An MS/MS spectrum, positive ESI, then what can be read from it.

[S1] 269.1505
41.0384 8 C3H5+
55.0540 4
56.0490 15 C3H6N+
57.0691 4
67.0537 10 C5H7+
84.0805 100 C5H10N+
125.0469 35 C6H7NO2+•
140.0702 21 C7H10NO2+
Best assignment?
Ion C13H21N2O4+, likely [M+H]+ of C13H20N2O4; structure open. Likely class: Carboxylic acids and derivatives. Retention 14.4 min.
Ranked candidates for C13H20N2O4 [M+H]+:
- COc1c(C)n(CCCCC(N)C(=O)O)ccc1=O (in silico) 18%
- something else 82%

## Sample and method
Sample origin: Mus musculus
Instrument: Agilent 6545 series quadrupole
Preparation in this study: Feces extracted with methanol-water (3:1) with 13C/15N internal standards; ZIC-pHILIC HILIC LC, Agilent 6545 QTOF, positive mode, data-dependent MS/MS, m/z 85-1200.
Time: day 5
Material: feces
Strain: C57BL/6
Mouse group: A
Project: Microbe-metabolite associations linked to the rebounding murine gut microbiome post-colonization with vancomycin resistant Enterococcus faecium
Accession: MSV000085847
